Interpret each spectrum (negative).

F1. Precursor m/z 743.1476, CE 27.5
300.0275 (100, C15H8O7-•), 463.0887 (81, C21H19O12-), 163.0401 (65, C9H7O3-), 133.0143 (64, C4H5O5-), 301.0353 (35, C15H9O7-), 119.0502 (25, C8H7O-), 279.0515 (19, C13H11O7-), 115.0036 (12, C4H3O4-), 71.0139 (7, C3H3O2-), 271.0235 (6), 151.0034 (5), 255.0291 (4), 178.9988 (3)
What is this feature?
Best ion formula, uncertain: C34H31O19-.

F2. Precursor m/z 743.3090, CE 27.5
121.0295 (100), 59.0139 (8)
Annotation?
Fragments with one fitting formula: 59.0139 C2H3O2-. Tentative formulas, best first: C43H43N4O8- 0.18. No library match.

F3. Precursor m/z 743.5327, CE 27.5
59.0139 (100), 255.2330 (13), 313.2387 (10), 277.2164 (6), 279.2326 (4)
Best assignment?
Fragments with one fitting formula: 59.0139 C2H3O2-. Tentative formulas, best first: C42H71N4O7- 0.21. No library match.

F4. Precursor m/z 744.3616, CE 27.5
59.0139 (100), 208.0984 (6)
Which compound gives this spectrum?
Fragments with one fitting formula: 59.0139 C2H3O2-. Tentative formulas, best first: C39H54NO13- 0.18. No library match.

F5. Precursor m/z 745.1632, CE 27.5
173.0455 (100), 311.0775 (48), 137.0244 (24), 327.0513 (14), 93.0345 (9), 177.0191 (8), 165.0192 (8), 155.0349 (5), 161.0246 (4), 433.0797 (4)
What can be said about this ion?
Tentative formulas, best first: C34H33O19- 0.88. If right, neutral C34H34O19, [M-H]-. Assuming C34H33O19-: assigned ions: 327.0513 C17H11O7-, 311.0775 C14H15O8-, 177.0191 C9H5O4-, 173.0455 C7H9O5-, 165.0192 C8H5O4-, 161.0246 C9H5O3-, 155.0349 C7H7O4-, 137.0244 C7H5O3-, 93.0345 C6H5O-. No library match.

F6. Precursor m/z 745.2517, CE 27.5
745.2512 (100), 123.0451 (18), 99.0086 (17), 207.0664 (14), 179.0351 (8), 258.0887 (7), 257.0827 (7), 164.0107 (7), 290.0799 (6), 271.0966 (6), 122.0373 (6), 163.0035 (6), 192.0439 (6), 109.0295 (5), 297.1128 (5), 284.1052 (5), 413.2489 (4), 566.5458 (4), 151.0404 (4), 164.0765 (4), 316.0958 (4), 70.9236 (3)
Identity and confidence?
Fragments with one fitting formula: 123.0451 C7H7O2-, 109.0295 C6H5O2-, 99.0086 C4H3O3-. Formula: undetermined. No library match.

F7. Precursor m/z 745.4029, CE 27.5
211.1340 (100, C12H19O3-), 223.1339 (72, C13H19O3-), 653.3554 (40, C34H53O12- (C3H8O3 lost)), 635.3446 (18, C34H51O11-), 195.1390 (12, C12H19O2-), 59.0138 (11, C2H3O2-), 183.1396 (10, C11H19O2-), 205.1229 (9, C13H17O2-), 459.2231 (9, C22H35O10-), 447.2224 (8), 253.0919 (7), 179.1438 (5, C12H19O-), 121.0292 (4)
What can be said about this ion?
Best ion formula, uncertain: C37H61O15-.

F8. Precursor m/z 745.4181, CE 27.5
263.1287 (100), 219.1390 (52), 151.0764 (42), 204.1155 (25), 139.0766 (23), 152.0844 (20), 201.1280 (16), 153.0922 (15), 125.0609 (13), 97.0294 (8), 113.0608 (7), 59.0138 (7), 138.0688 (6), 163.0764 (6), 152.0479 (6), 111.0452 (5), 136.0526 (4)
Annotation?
Fragments with one fitting formula: 153.0922 C9H13O2-, 139.0766 C8H11O2-, 125.0609 C7H9O2-, 113.0608 C6H9O2-, 97.0294 C5H5O2-, 59.0138 C2H3O2-. Tentative formulas, best first: C41H61O12- 0.47. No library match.

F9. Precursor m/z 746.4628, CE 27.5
746.4626 (100, C38H69NO11P- (precursor)), 267.1966 (82, C16H27O3-), 293.1762 (32, C17H25O4-), 255.2327 (30, C16H31O2-), 78.9593 (10, O3P-), 196.0379 (10, C5H11NO5P-), 249.1851 (9), 275.1656 (8, C17H23O3-), 140.0117 (8, C2H7NO4P-), 311.1868 (5, C17H27O5-), 152.9955 (3)
Annotation?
Best ion formula, uncertain: C38H69NO11P-.

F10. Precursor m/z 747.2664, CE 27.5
567.1872 (100, C30H31O11-), 190.0637 (73, C11H10O3-•), 116.9286 (46), 747.2630 (32, C40H43O14- (precursor)), 146.0374 (28, C9H6O2-•), 164.0480 (26, C9H8O3-•), 179.0710 (25, C10H11O3-), 165.0554 (25, C9H9O3-), 151.0404 (19, C8H7O3-), 150.0320 (17, C8H6O3-•), 161.0605 (17, C10H9O2-), 175.0398 (17, C10H7O3-), 234.0534 (16, C12H10O5-•), 549.1767 (15, C30H29O10-), 176.0480 (15, C10H8O3-•), 167.0350 (13, C8H7O4-), 219.0298 (13, C11H7O5-), 220.0370 (11, C11H8O5-•), 137.0242 (11, C7H5O3-), 371.1139 (10, C20H19O7-), 149.0607 (6, C9H9O2-), 189.0553 (6, C11H9O3-)
Annotation?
Best ion formula, uncertain: C40H43O14-.

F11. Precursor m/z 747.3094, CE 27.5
59.0139 (100, C2H3O2-), 71.0138 (36, C3H3O2-), 113.0243 (32, C5H5O3-), 89.0245 (31, C3H5O3-), 507.2244 (25, C26H35O10-), 101.0245 (25, C4H5O3-), 525.2350 (25, C26H37O11-), 211.0982 (19, C11H15O4-), 585.2543 (15, C28H41O13-), 149.0607 (13, C9H9O2-), 645.2750 (12, C30H45O15-), 85.0294 (12, C4H5O2-), 687.2866 (10, C32H47O16- (C2H4O2 lost)), 165.0923 (9, C10H13O2-), 149.0972 (6, C10H13O-), 119.0348 (5, C4H7O4-), 567.2419 (5), 297.1493 (5, C19H21O3-), 315.1602 (4, C19H23O4-), 255.1384 (4, C17H19O2-), 345.1692 (4), 97.0290 (4)
Identity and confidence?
Best ion formula, uncertain: C34H51O18-.

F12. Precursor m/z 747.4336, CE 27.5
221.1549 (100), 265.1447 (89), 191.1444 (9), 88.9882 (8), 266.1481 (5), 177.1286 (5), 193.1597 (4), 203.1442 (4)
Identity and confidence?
Tentative formulas, best first: C42H59N4O8- 0.14. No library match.

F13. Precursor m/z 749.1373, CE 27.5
597.0892 (100, C28H21O15-), 575.1207 (85, C30H23O12-), 125.0243 (76, C6H5O3-), 423.0731 (63, C22H15O9-), 135.0299 (50, C4H7O5-), 297.0408 (49, C16H9O6-), 749.1394 (45, C36H29O18- (precursor)), 309.0412 (42, C17H9O6-), 167.0351 (42, C8H7O4-), 613.1001 (37, C32H21O13-), 283.0242 (36), 165.0191 (30, C8H5O4-), 407.0771 (29, C22H15O8-), 281.0456 (27, C16H9O5-), 337.0359 (27), 731.1282 (25, C36H27O17- (H2O lost)), 177.0193 (24, C9H5O4-), 269.0450 (24, C15H9O5-), 161.0243 (24, C9H5O3-), 295.0244 (22), 96.9695 (22), 581.0930 (21, C28H21O14-)
Which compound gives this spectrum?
Best ion formula, uncertain: C36H29O18-.

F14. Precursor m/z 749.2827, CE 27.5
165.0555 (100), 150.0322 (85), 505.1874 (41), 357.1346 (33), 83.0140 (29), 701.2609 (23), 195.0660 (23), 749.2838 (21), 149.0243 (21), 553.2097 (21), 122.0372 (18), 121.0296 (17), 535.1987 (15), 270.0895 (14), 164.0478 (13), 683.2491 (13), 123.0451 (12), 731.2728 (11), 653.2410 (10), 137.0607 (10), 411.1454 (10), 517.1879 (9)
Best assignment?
Mass differences fit H2O to 731.2728. Tentative formulas, best first: C40H45O14- 0.69. If right, neutral C40H46O14, [M-H]-. Assuming C40H45O14-: fragments: 731.2728 C40H43O13-, 701.2609 C39H41O12-, 683.2491 C39H39O11-, 653.2410 C38H37O10-, 553.2097 C30H33O10-, 535.1987 C30H31O9-, 517.1879 C30H29O8-, 505.1874 C29H29O8-, 411.1454 C23H23O7-, 357.1346 C20H21O6-, 195.0660 C10H11O4-, 165.0555 C9H9O3-, 149.0243 C8H5O3-, 137.0607 C8H9O2-, 123.0451 C7H7O2-, 121.0296 C7H5O2-, 83.0140 C4H3O2-. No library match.

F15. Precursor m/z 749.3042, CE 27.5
59.0138 (100, C2H3O2-), 121.0295 (81, C7H5O2-), 116.9286 (10), 117.9285 (3), 125.0240 (3)
Which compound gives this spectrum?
Best ion formula, uncertain: C37H49O16-.

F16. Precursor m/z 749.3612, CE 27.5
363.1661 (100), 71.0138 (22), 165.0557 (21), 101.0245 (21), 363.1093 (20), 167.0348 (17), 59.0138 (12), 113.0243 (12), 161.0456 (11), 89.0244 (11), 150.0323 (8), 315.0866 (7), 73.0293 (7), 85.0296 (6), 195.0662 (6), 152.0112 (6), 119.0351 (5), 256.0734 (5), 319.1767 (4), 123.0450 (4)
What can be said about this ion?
Tentative formulas, best first: C35H57O17- 0.79; C36H53N4O13- 0.11. Assuming C35H57O17-: fragment formulas: 363.1661 C16H27O9-, 363.1093 C18H19O8-, 319.1767 C15H27O7-, 195.0662 C10H11O4-, 167.0348 C8H7O4-, 165.0557 C9H9O3-, 161.0456 C6H9O5-, 119.0351 C4H7O4-, 113.0243 C5H5O3-, 101.0245 C4H5O3-, 89.0244 C3H5O3-, 85.0296 C4H5O2-, 73.0293 C3H5O2-, 71.0138 C3H3O2-, 59.0138 C2H3O2-. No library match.

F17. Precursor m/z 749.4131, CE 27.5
289.1809 (100, C18H25O3-), 223.1340 (90, C13H19O3-), 195.1390 (22, C12H19O2-), 731.4037 (19, C40H59O12- (H2O lost)), 459.2232 (16, C22H35O10-), 205.1236 (13, C13H17O2-), 525.2712 (11, C27H41O10-), 109.0659 (8, C7H9O-), 307.1912 (8, C18H27O4-), 59.0139 (8, C2H3O2-), 673.3601 (7, C37H53O11- (C3H8O2 lost)), 749.4132 (7, C40H61O13- (precursor)), 245.1905 (7, C17H25O-), 253.0923 (6, C9H17O8-), 89.0245 (6, C3H5O3-), 167.1076 (5, C10H15O2-), 101.0244 (5, C4H5O3-), 237.1492 (5, C14H21O3-), 179.1078 (5, C11H15O2-), 179.1441 (5, C12H19O-), 71.0139 (4)
Which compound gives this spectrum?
Best ion formula, uncertain: C40H61O13-.

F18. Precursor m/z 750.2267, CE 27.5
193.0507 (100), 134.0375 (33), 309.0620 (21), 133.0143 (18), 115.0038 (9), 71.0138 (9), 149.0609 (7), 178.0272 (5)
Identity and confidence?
Fragments with one fitting formula: 115.0038 C4H3O4-, 71.0138 C3H3O2-. Tentative formulas, best first: C34H40NO18- 0.44. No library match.

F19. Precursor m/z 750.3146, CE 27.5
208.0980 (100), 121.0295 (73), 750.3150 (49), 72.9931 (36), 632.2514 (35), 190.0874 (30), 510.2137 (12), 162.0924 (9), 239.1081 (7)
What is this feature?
Tentative formulas, best first: C41H52NO8S2- 0.65; C40H48NO13- 0.16. If right, neutral C41H53NO8S2, [M-H]-. Assuming C41H52NO8S2-: fragments: 632.2514 C36H42NO5S2-, 239.1081 C16H15O2-, 208.0980 C11H14NO3-, 190.0874 C11H12NO2-, 162.0924 C10H12NO-, 121.0295 C7H5O2-, 72.9931 C2HO3-. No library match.

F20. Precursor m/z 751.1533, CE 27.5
615.1154 (100, C32H23O13-), 463.0687 (50, C24H15O10-), 165.0200 (46, C8H5O4-), 125.0243 (45, C6H5O3-), 163.0031 (24), 177.0195 (24, C9H5O4-), 327.0503 (16, C17H11O7-), 296.0340 (15), 751.1540 (14, C36H31O18- (precursor)), 135.0300 (14, C4H7O5-), 283.0258 (13), 255.0313 (11), 257.0480 (11), 84.9507 (10), 55.9523 (10), 60.8942 (9)
Identity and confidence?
Best ion formula, uncertain: C36H31O18-.

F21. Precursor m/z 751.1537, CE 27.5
615.1157 (100, C32H23O13-), 165.0194 (52, C8H5O4-), 463.0659 (39), 269.0459 (34, C15H9O5-), 161.0242 (32, C9H5O3-), 125.0245 (31, C6H5O3-), 177.0193 (31, C9H5O4-), 327.0508 (23, C17H11O7-), 297.0413 (23, C16H9O6-), 633.1274 (20, C32H25O14-), 296.0322 (18), 176.0122 (11), 267.0285 (11), 257.0459 (10, C14H9O5-), 419.0768 (10, C23H15O8-), 135.0299 (9, C4H7O5-), 163.0040 (9), 205.0149 (9), 281.0456 (8, C16H9O5-), 481.0767 (8, C24H17O11-), 283.0243 (8), 137.0239 (7, C7H5O3-)
Annotation?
Best ion formula, uncertain: C36H31O18-.

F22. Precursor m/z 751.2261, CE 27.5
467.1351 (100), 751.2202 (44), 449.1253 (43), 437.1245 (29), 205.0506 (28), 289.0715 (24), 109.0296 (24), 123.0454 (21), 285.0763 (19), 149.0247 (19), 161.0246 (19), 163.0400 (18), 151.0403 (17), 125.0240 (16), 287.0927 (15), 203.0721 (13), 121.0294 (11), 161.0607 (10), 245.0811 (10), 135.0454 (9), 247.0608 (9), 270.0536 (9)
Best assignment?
Fragments with one fitting formula: 123.0454 C7H7O2-, 109.0296 C6H5O2-. Tentative formulas, best first: C38H39O16- 0.35. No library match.

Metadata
Study organism: Taxus wallichiana var. chinensis
MS platform: Q Exactive
Data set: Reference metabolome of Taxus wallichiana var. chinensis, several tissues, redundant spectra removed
